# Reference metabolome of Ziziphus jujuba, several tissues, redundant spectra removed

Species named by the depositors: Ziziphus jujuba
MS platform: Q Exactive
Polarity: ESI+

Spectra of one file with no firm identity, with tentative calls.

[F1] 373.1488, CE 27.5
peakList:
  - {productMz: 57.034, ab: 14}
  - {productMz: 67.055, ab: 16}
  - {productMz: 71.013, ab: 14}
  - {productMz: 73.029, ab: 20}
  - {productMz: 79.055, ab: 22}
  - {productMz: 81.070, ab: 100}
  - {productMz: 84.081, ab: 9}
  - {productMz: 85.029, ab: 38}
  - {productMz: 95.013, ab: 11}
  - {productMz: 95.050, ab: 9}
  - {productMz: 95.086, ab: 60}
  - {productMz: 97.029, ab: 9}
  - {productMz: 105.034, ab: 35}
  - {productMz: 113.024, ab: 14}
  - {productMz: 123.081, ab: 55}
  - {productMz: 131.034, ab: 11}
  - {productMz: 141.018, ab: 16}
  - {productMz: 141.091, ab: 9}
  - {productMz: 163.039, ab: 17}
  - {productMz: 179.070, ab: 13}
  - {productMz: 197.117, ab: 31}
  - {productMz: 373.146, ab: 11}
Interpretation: C17H25O9+; most likely C17H24O9 as [M+H]+. No structure assigned. Confidence 0.72.

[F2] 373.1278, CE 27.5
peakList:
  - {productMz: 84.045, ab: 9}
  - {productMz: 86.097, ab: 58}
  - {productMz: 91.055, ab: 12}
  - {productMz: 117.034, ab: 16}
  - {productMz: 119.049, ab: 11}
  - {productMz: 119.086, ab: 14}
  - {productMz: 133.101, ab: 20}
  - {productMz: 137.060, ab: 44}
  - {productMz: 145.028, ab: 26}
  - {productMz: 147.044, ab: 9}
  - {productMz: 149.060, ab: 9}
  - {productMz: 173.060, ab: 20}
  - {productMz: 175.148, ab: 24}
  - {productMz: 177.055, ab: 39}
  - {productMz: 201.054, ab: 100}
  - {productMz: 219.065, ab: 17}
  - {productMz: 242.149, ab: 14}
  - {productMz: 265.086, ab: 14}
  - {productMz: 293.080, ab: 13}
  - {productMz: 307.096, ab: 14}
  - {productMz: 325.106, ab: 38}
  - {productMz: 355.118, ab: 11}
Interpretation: Mass differences fit H2O to 355.118. By mass alone: 133.101 C10H13+, 119.086 C9H11+, 91.055 C7H7+, 86.097 C5H12N+, 84.045 C4H6NO+.

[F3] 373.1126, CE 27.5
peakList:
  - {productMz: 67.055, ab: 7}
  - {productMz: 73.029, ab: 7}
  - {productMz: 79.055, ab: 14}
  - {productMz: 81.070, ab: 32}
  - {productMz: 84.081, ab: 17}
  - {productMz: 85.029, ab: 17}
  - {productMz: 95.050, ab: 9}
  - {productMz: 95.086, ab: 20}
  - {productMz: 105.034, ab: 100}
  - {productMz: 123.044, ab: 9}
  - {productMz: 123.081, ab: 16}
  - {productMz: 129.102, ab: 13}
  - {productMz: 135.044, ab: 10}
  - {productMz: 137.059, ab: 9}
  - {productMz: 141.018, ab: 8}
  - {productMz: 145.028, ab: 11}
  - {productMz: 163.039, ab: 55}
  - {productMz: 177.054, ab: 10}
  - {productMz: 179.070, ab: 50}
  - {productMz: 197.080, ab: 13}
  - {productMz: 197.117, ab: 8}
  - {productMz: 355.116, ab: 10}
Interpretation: Mass differences fit C6H8O6 to 197.080. By mass alone: 129.102 C6H13N2O+, 123.081 C8H11O+, 123.044 C7H7O2+, 95.086 C7H11+, 85.029 C4H5O2+, 84.081 C5H10N+, 81.070 C6H9+, 79.055 C6H7+.
